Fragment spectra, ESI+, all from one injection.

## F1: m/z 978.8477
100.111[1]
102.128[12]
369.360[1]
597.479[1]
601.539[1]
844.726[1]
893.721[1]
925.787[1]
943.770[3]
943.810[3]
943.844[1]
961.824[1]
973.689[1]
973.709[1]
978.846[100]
Losses from the precursor: H2O + NH3 to 943.810. Low-mass fragments fit 102.128 C6H16N+. Formula: undetermined. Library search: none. It comes off at 10.0 min.

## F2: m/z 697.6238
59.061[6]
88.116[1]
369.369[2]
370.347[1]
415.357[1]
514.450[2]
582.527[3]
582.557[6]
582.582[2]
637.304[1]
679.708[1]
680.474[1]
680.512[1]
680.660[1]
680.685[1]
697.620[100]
Best ion formula, uncertain: C45H81N2O3+. This ion alone may not settle the call. It comes off at 9.5 min.

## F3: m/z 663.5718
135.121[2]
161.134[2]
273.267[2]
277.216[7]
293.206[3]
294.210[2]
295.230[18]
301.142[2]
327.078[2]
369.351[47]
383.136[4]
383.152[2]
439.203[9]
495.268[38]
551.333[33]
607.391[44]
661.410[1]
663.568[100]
Assigned ions: 369.351 C27H45+, 277.216 C18H29O2+. C45H75O3+; most likely C45H74O3 as [M+H]+. No structure assigned. It comes off at 9.5 min.

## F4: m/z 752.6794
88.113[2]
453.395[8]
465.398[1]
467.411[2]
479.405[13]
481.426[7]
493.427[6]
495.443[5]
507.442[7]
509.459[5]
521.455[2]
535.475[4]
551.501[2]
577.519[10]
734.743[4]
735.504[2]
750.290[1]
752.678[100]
Composition C46H90NO6+; not identified further. Class: Glycerolipids. It comes off at 9.7 min.

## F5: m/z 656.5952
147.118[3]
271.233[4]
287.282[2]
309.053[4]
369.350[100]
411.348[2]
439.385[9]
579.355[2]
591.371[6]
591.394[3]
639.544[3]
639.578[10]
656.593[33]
C43H78NO3+; most likely C43H74O3 as [M+NH4]+. No structure assigned. Class: Steroids and steroid derivatives. It comes off at 9.5 min.

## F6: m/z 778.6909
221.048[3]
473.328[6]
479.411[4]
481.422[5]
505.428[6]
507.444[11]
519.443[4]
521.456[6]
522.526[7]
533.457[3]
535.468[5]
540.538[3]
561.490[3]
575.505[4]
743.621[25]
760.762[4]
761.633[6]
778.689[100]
Composition C48H92NO6+; not identified further. Class: Glycerolipids. It comes off at 9.8 min.

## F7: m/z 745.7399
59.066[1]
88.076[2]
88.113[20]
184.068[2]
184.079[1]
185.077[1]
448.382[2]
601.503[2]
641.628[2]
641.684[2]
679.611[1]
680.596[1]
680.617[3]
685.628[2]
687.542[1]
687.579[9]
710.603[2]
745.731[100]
Low-mass fragments fit 88.113 C5H14N+, 88.076 C4H10NO+. Formula: undetermined. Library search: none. It comes off at 9.3 min.

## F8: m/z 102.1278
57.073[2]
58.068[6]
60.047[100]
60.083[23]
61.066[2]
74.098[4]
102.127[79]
Best ion formula, uncertain: C6H16N+. Much of the strong signal is not assigned to this ion. It comes off at 9.6 min.

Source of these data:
Organism: Homo sapiens
Sample metadata: time: baseline; method: positive mode QTOF; treatment: subcutaneous leptin; material: serum; clinical group: fatty liver disease (NAFLD)
Study: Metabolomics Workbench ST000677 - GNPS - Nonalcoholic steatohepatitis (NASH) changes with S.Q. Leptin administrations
